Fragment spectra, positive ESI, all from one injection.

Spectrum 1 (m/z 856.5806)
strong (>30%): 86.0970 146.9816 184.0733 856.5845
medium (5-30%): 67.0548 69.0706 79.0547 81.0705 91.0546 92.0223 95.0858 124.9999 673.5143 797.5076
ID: Probably PC 40:6, C48H84NO8P, as [M+Na]+. RT = 13.9 min.
Peak formulas, by exact mass: 856.5845: precursor | 146.9816: C2H5NaO4P+ | 95.0858: C7H11+ | 91.0546: C7H7+ | 86.0970: C5H12N+ | 81.0705: C6H9+ | 79.0547: C6H7+ | 69.0706: C5H9+ | 67.0548: C5H7+

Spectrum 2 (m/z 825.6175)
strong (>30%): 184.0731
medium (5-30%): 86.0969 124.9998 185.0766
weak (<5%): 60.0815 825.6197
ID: Best ion formula, uncertain: C47H87NO8P+. RT = 15.0 min

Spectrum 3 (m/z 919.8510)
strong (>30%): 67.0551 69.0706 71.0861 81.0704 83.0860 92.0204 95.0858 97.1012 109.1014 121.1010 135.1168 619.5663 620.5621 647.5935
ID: Ion formula C58H112NO6+; adduct and structure open. What was isolated is the M+1 isotope of that ion. RT = 19.3 min

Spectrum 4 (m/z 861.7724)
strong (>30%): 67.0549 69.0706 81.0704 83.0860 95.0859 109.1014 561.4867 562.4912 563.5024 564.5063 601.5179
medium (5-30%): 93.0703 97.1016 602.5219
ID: Best ion formula, uncertain: C54H102NO6+. RT = 18.4 min

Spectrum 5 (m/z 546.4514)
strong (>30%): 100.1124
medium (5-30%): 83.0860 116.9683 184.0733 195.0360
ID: Candidate ion formulas, none certain: C34H60NO4+ (score 0.79, explains 58%). Assuming C34H60NO4+: assigned ions: 100.1124 C6H14N+, 83.0860 C6H11+. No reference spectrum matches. RT = 19.3 min

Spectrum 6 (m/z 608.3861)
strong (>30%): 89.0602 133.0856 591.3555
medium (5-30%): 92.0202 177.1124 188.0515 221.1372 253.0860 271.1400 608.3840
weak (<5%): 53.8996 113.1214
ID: Likely HO-PEG13-OH, OCCOCCOCCOCCOCCOCCOCCOCCOCCOCCOCCOCCOCCO or a close isomer (C26H54O14, [M+NH4]+). Class: Organooxygen compounds. RT = 22.6 min.
Possible structures for C26H54O14 [M+NH4]+ (probability): HO-PEG13-OH, OCCOCCOCCOCCOCCOCCOCCOCCOCCOCCOCCOCCOCCO 48% | not listed 52%
Peak formulas, by exact mass: 608.3840: precursor | 271.1400: C10H23O8+ | 253.0860: C16H13O3+ | 177.1124: C8H17O4+ | 133.0856: C6H13O3+ | 89.0602: C4H9O2+

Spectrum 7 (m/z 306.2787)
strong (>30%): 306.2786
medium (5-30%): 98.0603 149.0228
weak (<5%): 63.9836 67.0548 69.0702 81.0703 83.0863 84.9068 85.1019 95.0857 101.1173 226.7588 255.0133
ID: Ion formula C20H36NO+; adduct and structure open. RT = 16.2 min.
Peak formulas, by exact mass: 306.2786: precursor | 98.0603: C5H8NO+ | 95.0857: C7H11+ | 85.1019: C6H13+ | 83.0863: C6H11+ | 81.0703: C6H9+ | 69.0702: C5H9+ | 67.0548: C5H7+

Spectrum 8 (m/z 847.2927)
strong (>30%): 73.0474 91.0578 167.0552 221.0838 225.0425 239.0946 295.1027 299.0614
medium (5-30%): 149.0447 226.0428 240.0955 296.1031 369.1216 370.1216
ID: Likely siloxane background ion. RT = 16.7 min

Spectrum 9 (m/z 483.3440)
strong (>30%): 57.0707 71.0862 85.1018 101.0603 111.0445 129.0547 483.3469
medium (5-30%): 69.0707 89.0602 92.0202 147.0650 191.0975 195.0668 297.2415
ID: C29H48NaO4+; most likely C29H48O4 as [M+Na]+. No structure assigned. Class: Benzene and substituted derivatives. This ion alone may not settle the call. RT = 20.6 min.
Peak formulas, by exact mass: 483.3469: precursor | 297.2415: C16H34NaO3+ (loss of C13H14O) | 147.0650: C6H11O4+ | 129.0547: C6H9O3+ | 111.0445: C6H7O2+ | 101.0603: C5H9O2+ | 85.1018: C6H13+ | 71.0862: C5H11+ | 69.0707: C5H9+ | 57.0707: C4H9+

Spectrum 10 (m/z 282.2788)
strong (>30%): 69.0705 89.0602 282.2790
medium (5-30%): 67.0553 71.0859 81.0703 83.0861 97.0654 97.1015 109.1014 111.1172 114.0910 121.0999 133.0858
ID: Ion formula C18H36NO+; adduct and structure open. RT = 12.6 min.
Peak formulas, by exact mass: 282.2790: precursor | 114.0910: C6H12NO+ (loss of C12H24) | 111.1172: C8H15+ (loss of C10H21NO) | 109.1014: C8H13+ (loss of C10H23NO) | 97.1015: C7H13+ (loss of C11H23NO) | 97.0654: C6H9O+ (loss of C12H27N) | 83.0861: C6H11+ (loss of C12H25NO) | 81.0703: C6H9+ | 71.0859: C5H11+ | 69.0705: C5H9+ | 67.0553: C5H7+

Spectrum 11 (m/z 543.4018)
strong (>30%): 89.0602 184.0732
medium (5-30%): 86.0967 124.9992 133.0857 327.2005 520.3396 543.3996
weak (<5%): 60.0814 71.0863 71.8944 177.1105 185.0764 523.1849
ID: By mass alone: 89.0602 C4H9O2+, 86.0967 C5H12N+. Possible markers: 89.0602 (polyethylene glycol unit). No formula scored well. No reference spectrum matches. RT = 10.9 min

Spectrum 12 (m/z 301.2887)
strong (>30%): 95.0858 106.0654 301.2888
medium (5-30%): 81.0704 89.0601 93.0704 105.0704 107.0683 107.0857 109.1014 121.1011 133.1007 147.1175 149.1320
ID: Ion formula C22H37+; adduct and structure open. RT = 19.1 min.
Peak formulas, by exact mass: 301.2888: precursor | 149.1320: C11H17+ (loss of C11H20) | 147.1175: C11H15+ (loss of C11H22) | 133.1007: C10H13+ (loss of C12H24) | 121.1011: C9H13+ (loss of C13H24) | 109.1014: C8H13+ (loss of C14H24) | 107.0857: C8H11+ (loss of C14H26) | 105.0704: C8H9+ (loss of C14H28) | 95.0858: C7H11+ | 93.0704: C7H9+ | 81.0704: C6H9+

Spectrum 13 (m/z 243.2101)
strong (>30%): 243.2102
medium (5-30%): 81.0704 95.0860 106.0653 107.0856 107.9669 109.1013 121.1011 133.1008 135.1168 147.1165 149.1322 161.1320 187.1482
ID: Best ion formula, uncertain: C18H27+. RT = 19.4 min.
Possible structures for C18H26 [M+H]+ (probability): CC12CC=C3C4=C(CCCC4)CCC3C1CCC2 27% | not listed 73%
Peak formulas, by exact mass: 243.2102: precursor | 187.1482: C14H19+ (loss of C4H8) | 161.1320: C12H17+ (loss of C6H10) | 149.1322: C11H17+ (loss of C7H10) | 147.1165: C11H15+ (loss of C7H12) | 135.1168: C10H15+ (loss of C8H12) | 133.1008: C10H13+ (loss of C8H14) | 121.1011: C9H13+ (loss of C9H14) | 109.1013: C8H13+ (loss of C10H14) | 107.0856: C8H11+ (loss of C10H16) | 95.0860: C7H11+ (loss of C11H16) | 81.0704: C6H9+ (loss of C12H18)

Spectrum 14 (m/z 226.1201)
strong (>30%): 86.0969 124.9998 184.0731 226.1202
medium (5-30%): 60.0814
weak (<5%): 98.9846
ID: Best ion formula, uncertain: C8H21NO4P+. This spectrum alone may not be enough to confirm it. RT = 14.7 min.
Peak formulas, by exact mass: 226.1202: precursor | 184.0731: C5H15NO4P+ (loss of C3H6) | 124.9998: C2H6O4P+ (loss of C6H15N) | 86.0969: C5H12N+ (loss of C3H9O4P) | 60.0814: C3H10N+ (loss of C5H11O4P)

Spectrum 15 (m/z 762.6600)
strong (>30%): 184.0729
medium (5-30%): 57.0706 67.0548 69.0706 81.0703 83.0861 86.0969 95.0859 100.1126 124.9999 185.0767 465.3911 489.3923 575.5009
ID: By mass alone: 100.1126 C6H14N+, 95.0859 C7H11+, 86.0969 C5H12N+, 83.0861 C6H11+, 81.0703 C6H9+, 67.0548 C5H7+. No formula scored well. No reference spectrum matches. RT = 17.3 min

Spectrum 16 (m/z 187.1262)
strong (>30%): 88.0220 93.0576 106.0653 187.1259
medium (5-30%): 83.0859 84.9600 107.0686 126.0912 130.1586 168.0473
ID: [M+H]+ of C9H18N2S; a weak lead is 3-cyclohexyl-1,1-dimethylthiourea, CN(C)C(=S)NC1CCCCC1 or something close to it. RT = 16.5 min.
Possible structures for C9H18N2S [M+H]+ (probability): 3-cyclohexyl-1,1-dimethylthiourea, CN(C)C(=S)NC1CCCCC1 36% | not listed 64%
Peak formulas, by exact mass: 187.1259: precursor | 93.0576: C6H7N+• | 88.0220: C3H6NS+ (loss of C6H13N) | 83.0859: C6H11+ (loss of C3H8N2S)

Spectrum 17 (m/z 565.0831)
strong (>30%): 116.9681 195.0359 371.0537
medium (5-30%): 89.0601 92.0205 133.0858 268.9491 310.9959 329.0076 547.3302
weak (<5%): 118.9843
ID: By mass alone: 133.0858 C6H13O3+, 89.0601 C4H9O2+. No formula scored well. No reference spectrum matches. RT = 15.1 min

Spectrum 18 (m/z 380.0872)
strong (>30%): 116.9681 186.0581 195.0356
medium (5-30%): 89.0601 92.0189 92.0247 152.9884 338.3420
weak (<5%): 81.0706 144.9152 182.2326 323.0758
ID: By mass alone: 92.0247 C4H2N3+, 89.0601 C4H9O2+. No formula scored well. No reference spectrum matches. RT = 19.6 min

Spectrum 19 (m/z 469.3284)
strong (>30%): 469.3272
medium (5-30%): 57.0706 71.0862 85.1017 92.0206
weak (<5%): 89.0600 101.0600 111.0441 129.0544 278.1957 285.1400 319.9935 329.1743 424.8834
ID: By mass alone: 129.0544 C6H9O3+, 111.0441 C6H7O2+, 101.0600 C5H9O2+, 89.0600 C4H9O2+, 85.1017 C6H13+, 71.0862 C5H11+. Possible markers: 89.0600 (polyethylene glycol unit). No formula scored well. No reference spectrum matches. RT = 16.3 min

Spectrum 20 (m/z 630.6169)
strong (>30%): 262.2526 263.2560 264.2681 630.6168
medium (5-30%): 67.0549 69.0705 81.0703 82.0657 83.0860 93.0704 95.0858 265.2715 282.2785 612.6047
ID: Ion formula C42H80NO2+; adduct and structure open. RT = 16.1 min

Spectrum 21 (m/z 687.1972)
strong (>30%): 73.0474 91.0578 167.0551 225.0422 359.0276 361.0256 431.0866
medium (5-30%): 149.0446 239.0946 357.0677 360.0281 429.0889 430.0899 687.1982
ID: By mass alone: 149.0446 C5H9O5+. No formula scored well. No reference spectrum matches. RT = 15.3 min

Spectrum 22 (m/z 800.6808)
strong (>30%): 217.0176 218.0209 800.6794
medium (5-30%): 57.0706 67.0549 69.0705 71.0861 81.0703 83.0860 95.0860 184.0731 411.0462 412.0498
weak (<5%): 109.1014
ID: By mass alone: 95.0860 C7H11+, 83.0860 C6H11+, 81.0703 C6H9+, 71.0861 C5H11+, 69.0705 C5H9+, 67.0549 C5H7+. No formula scored well. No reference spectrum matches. RT = 18.2 min

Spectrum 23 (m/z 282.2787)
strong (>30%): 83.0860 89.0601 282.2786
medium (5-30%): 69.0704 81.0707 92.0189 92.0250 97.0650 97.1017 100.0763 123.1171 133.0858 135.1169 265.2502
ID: Ion formula C18H36NO+; adduct and structure open. RT = 11.3 min

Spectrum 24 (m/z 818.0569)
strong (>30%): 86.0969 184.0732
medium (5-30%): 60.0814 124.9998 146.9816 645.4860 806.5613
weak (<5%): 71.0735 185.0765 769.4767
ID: By mass alone: 86.0969 C5H12N+, 60.0814 C3H10N+. No formula scored well. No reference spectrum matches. RT = 12.9 min

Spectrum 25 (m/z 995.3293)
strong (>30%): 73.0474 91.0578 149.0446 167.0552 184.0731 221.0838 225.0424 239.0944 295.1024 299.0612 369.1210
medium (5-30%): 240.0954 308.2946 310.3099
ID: Likely siloxane background ion. RT = 17.3 min

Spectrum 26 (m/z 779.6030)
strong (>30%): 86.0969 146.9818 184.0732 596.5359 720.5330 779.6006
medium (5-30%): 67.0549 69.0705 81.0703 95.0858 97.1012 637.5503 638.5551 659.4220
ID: Neutral losses: C3H9N to 720.5330. By mass alone: 97.1012 C7H13+, 95.0858 C7H11+, 86.0969 C5H12N+, 81.0703 C6H9+, 69.0705 C5H9+, 67.0549 C5H7+. No formula scored well. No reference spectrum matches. RT = 14.8 min

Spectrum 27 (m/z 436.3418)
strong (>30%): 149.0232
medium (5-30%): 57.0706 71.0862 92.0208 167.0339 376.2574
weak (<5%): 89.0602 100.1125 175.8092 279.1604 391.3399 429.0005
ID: C26H46NO4+; most likely C26H42O4 as [M+NH4]+. No structure assigned. RT = 16.3 min.
Possible structures for C26H42O4 [M+NH4]+ (probability): Dinonyl phthalate, CCCCCCCCCOC(=O)c1ccccc1C(=O)OCCCCCCCCC 11% | Octyl decyl phthalate, CCCCCCCCCCOC(=O)c1ccccc1C(=O)OCCCCCCCC 5% | 1-O-heptyl 2-O-undecyl benzene-1,2-dicarboxylate, CCCCCCCCCCCOC(=O)c1ccccc1C(=O)OCCCCCCC 4% | bis(2-ethylheptyl) benzene-1,2-dicarboxylate, CCCCCC(CC)COC(=O)c1ccccc1C(=O)OCC(CC)CCCCC 3% | not listed 77%
Peak formulas, by exact mass: 167.0339: C8H7O4+ | 149.0232: C8H5O3+ | 71.0862: C5H11+ | 57.0706: C4H9+

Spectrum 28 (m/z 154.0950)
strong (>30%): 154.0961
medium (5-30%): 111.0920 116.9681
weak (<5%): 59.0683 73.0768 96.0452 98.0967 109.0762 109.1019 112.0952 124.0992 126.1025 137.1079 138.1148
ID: No formula scored well. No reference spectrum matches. RT = 24.8 min

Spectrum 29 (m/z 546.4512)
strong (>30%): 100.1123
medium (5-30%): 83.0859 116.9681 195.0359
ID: Candidate ion formulas, none certain: C34H60NO4+ (score 0.88, explains 49%). Assuming C34H60NO4+: peaks explained: 100.1123 C6H14N+, 83.0859 C6H11+. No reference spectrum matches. RT = 17.2 min

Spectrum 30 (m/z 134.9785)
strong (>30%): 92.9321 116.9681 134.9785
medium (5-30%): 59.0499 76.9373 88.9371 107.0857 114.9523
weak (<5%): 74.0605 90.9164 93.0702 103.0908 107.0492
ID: Likely inorganic or metal-containing ion. RT = 11.0 min

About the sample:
MS platform: Q-Exactive MS
Study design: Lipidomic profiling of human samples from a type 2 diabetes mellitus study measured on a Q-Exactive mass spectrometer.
Run type: pooled QC
Title: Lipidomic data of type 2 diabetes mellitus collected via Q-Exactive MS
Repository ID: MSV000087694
